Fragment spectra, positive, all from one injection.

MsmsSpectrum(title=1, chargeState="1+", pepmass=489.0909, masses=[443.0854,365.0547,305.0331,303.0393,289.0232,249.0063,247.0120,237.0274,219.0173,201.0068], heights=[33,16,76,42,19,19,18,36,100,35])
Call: Reads as metal adduct ion. Confidence 0.58. It comes off at 2.5 min.

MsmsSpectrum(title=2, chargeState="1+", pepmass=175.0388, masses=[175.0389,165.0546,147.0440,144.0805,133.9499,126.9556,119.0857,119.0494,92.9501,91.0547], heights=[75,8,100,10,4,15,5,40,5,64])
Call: Composition C10H7O3+; not identified further. This scan alone may not settle the call. Confidence 0.98. It comes off at 2.6 min.
Fragment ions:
m/z 91.0547 C7H7+
m/z 119.0494 C8H7O+
m/z 147.0440 C9H7O2+
m/z 175.0389 precursor

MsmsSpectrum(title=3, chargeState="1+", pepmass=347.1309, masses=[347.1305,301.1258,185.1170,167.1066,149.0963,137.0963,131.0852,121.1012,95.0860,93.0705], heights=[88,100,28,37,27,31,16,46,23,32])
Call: Likely formula C13H24O9 ([M+Na]+, ion C13H24NaO9+). This ion alone may not settle the call. Confidence 0.89. It comes off at 2.8 min.
Fragment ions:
m/z 93.0705 C7H9+
m/z 95.0860 C7H11+
m/z 121.1012 C9H13+
m/z 131.0852 C10H11+
m/z 137.0963 C9H13O+
m/z 149.0963 C10H13O+
m/z 167.1066 C10H15O2+
m/z 185.1170 C10H17O3+
m/z 301.1258 C12H22NaO7+
m/z 347.1305 precursor

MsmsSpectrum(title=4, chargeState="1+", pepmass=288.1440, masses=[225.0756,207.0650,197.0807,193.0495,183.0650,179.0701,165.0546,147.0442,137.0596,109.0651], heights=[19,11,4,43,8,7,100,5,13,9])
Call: Likely formula C13H18O6 ([M+NH4]+, ion C13H22NO6+). Some main peaks are unassigned, so the spectrum may be mixed. It comes off at 2.7 min.

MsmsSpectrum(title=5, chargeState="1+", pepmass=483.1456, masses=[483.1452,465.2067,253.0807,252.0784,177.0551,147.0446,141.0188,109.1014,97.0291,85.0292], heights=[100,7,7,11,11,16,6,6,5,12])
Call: By mass alone: 141.0188 C6H5O4+, 109.1014 C8H13+. It comes off at 2.7 min.

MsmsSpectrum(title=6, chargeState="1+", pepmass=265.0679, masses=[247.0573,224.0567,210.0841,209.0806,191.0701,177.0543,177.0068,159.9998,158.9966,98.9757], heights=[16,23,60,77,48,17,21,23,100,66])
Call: Composition C11H14NaO6+; not identified further. This scan alone may not settle the call. Some main peaks are unassigned, so the spectrum may be mixed. It comes off at 2.8 min.

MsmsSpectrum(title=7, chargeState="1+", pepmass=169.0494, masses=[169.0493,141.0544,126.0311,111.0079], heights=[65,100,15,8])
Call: [M+H]+ of C8H8O4; a weak lead is 2,6-Dimethoxyquinone, COC1=CC(=O)C=C(OC)C1=O or something close to it. Confidence 0.61. It comes off at 2.6 min.
Fragment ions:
m/z 111.0079 C5H3O3+
m/z 126.0311 C6H6O3+•
m/z 141.0544 C7H9O3+
m/z 169.0493 precursor
Chance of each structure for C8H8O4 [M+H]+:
2,6-Dimethoxyquinone, COC1=CC(=O)C=C(OC)C1=O, p=27%
3-methoxy-6-methylcyclohex-5-ene-1,2,4-trione, COC1C(=O)C=C(C)C(=O)C1=O, p=6%
other, p=67%

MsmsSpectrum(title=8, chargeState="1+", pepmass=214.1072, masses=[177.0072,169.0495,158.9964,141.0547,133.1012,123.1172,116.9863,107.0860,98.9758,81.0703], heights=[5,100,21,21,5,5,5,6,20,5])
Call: Best ion formula, uncertain: C10H16NO4+. Confidence 0.80. It comes off at 2.7 min.
Fragment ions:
m/z 81.0703 C6H9+
m/z 107.0860 C8H11+
m/z 123.1172 C9H15+
m/z 141.0547 C7H9O3+
m/z 169.0495 C8H9O4+

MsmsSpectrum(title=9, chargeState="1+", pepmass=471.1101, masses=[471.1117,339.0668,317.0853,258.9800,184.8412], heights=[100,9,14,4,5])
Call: Best ion formula, uncertain: C18H24NaO13+. It comes off at 2.5 min.

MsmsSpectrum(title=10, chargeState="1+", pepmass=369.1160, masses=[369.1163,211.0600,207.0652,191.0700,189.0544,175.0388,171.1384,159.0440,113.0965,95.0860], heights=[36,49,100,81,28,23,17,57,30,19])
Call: [M+H-2H2O]+ of C17H24O11; a weak lead is Feretoside, COC(=O)C1=COC(OC2OC(CO)C(O)C(O)C2O)C2C(CO)=CC(O)C12 or something close to it. Confidence 0.51. It comes off at 2.5 min.
Fragment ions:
m/z 95.0860 C7H11+
m/z 113.0965 C7H13O+
m/z 159.0440 C10H7O2+
m/z 175.0388 C10H7O3+
m/z 189.0544 C11H9O3+
m/z 191.0700 C11H11O3+
m/z 207.0652 C11H11O4+
m/z 211.0600 C10H11O5+
m/z 369.1163 precursor

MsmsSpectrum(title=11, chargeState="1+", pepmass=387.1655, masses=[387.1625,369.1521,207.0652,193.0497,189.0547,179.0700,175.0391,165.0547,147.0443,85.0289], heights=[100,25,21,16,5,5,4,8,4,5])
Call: By mass alone: 85.0289 C4H5O2+. It comes off at 2.7 min.

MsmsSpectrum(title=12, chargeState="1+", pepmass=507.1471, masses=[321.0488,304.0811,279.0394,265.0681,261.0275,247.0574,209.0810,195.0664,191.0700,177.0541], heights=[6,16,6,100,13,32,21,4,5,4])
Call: Best ion formula, uncertain: C22H28NaO12+. Confidence 0.59. It comes off at 2.7 min.
Fragment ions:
m/z 177.0541 C10H9O3+
m/z 191.0700 C11H11O3+
m/z 209.0810 C11H13O4+
m/z 247.0574 C11H12NaO5+
m/z 265.0681 C11H14NaO6+

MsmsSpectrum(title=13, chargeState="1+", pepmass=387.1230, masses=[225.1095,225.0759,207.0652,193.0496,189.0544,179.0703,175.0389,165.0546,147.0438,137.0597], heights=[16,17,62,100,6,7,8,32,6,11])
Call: Candidate ion formulas, none certain: C24H19O5+ (score 0.56, explains 94%). Assuming C24H19O5+: peaks explained: 207.0652 C11H11O4+, 193.0496 C10H9O4+, 189.0544 C11H9O3+, 179.0703 C10H11O3+, 175.0389 C10H7O3+, 165.0546 C9H9O3+, 147.0438 C9H7O2+, 137.0597 C8H9O2+. It comes off at 2.7 min.

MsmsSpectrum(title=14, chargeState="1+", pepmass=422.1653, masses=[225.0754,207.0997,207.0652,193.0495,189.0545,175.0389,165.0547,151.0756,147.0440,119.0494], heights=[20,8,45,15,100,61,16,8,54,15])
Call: [M+NH4]+ of C17H24O11; a weak lead is gardenoside, COC(=O)C1=COC(OC2OC(CO)C(O)C(O)C2O)C2C1C=CC2(O)CO or something close to it. Likely class: Prenol lipids. Confidence 0.57. It comes off at 2.5 min.
Fragment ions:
m/z 119.0494 C8H7O+
m/z 147.0440 C9H7O2+
m/z 151.0756 C9H11O2+
m/z 165.0547 C9H9O3+
m/z 175.0389 C10H7O3+
m/z 189.0545 C11H9O3+
m/z 193.0495 C10H9O4+
m/z 207.0652 C11H11O4+
m/z 225.0754 C11H13O5+
Chance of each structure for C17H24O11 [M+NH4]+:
Feretoside, COC(=O)C1=COC(OC2OC(CO)C(O)C(O)C2O)C2C(CO)=CC(O)C12, p=30%
gardenoside, COC(=O)C1=COC(OC2OC(CO)C(O)C(O)C2O)C2C1C=CC2(O)CO, p=30%
Theviridoside, COC(=O)C1=COC(OC2OC(CO)C(O)C(O)C2O)C2C(CO)=CCC12O, p=12%
other, p=28%

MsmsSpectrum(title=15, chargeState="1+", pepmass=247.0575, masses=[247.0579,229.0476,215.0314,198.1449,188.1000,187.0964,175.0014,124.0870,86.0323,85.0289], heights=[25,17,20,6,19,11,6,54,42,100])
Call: Best ion formula, uncertain: C11H12NaO5+. This ion alone may not settle the call. Confidence 0.85. It comes off at 2.4 min.
Fragment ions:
m/z 85.0289 C4H5O2+
m/z 215.0314 C10H8NaO4+
m/z 229.0476 C11H10NaO4+
m/z 247.0579 precursor

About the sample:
Source: Stachytarpheta cayennensis
Acquired on: Q Exactive
Preparation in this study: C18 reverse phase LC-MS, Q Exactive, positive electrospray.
Sample: extract: methanol-water (4:1); material: plant; method: C18 reverse phase, positive mode, Q Exactive; latitude and longitude as deposited: 21.63 N, 158.04 W
Dataset: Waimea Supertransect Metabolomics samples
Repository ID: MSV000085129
